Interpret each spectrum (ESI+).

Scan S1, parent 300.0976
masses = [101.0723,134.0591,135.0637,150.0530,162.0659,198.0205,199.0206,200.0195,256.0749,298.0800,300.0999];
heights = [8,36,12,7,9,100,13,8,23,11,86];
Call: Likely formula C12H17N3O4S ([M+H]+, ion C12H18N3O4S+). Observed at 1.7 min.
Annotated peaks: 300.0999 C12H18N3O4S+ precursor; 256.0749 C10H14N3O3S+ (loss of C2H4O); 198.0205 C8H8NO3S+; 162.0659 C8H8N3O+; 134.0591 C8H8NO+; 101.0723 C4H9N2O+

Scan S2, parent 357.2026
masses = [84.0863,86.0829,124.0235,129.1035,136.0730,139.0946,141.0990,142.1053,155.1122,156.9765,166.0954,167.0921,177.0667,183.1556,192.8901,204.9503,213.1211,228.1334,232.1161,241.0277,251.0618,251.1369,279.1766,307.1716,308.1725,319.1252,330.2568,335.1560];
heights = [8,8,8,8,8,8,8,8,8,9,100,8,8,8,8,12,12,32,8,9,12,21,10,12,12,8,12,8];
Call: By mass alone: 129.1035 C6H13N2O+. Candidate ion formulas, none certain: C17H29N2O6+, score 0.10. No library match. Observed at 2.5 min.

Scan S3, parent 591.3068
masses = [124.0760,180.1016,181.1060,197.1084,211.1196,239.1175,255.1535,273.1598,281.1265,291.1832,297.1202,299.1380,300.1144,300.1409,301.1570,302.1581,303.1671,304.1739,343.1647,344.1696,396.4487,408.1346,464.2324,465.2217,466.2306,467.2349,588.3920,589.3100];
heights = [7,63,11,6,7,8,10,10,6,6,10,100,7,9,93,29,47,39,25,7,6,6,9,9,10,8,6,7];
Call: Likely formula C33H40N4O6 ([M+H]+, ion C33H41N4O6+). What was isolated is the M+2 isotope of that ion. Observed at 6.2 min.

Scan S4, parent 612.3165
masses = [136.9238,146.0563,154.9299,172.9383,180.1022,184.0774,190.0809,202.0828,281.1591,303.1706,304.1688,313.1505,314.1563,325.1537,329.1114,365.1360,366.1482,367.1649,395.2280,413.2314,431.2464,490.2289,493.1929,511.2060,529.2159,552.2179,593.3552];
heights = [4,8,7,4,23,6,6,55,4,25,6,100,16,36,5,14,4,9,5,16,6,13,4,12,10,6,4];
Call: Best ion formula, uncertain: C35H42N5O5+. Observed at 4.7 min.
Annotated peaks: 490.2289 C28H32N3O5+; 395.2280 C19H31N4O5+; 329.1114 C17H17N2O5+; 313.1505 C13H21N4O5+; 304.1688 C21H22NO+; 303.1706 C17H23N2O3+; 281.1591 C13H21N4O3+; 202.0828 C7H12N3O4+; 190.0809 C6H12N3O4+; 184.0774 C12H10NO+; 180.1022 C10H14NO2+; 146.0563 C4H8N3O3+

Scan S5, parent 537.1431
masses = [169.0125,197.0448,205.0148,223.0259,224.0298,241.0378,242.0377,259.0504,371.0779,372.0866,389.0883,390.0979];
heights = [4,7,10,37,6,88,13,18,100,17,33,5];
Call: Candidate ion formulas, none certain: C25H29O11S+, score 0.26. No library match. Observed at 2.2 min.

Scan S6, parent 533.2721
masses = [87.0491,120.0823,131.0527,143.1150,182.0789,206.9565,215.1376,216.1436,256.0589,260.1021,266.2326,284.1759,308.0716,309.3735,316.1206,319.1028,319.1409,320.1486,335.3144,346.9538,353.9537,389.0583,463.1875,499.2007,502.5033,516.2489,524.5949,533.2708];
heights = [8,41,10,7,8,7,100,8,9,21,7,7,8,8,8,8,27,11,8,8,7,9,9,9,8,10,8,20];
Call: Best ion formula, uncertain: C25H37N6O7+. Another ion of the same compound would help confirm this. Observed at 2.7 min.
Annotated peaks: 533.2708 C25H37N6O7+ precursor; 516.2489 C25H34N5O7+ (loss of NH3); 320.1486 C17H22NO5+; 319.1409 C15H19N4O4+; 316.1206 C17H18NO5+; 284.1759 C17H22N3O+; 266.2326 C14H28N5+; 260.1021 C13H14N3O3+; 215.1376 C10H19N2O3+; 120.0823 C8H10N+

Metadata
Organism: Homo sapiens
Instrument: impact
Run details: material: feces; time: day 6; clinical group: healthy; method: C18 reverse phase, ESI positive, Maxis Impact HD; extract: ethanol-water (9:1)
Project: Malawi Legume Study
Accession: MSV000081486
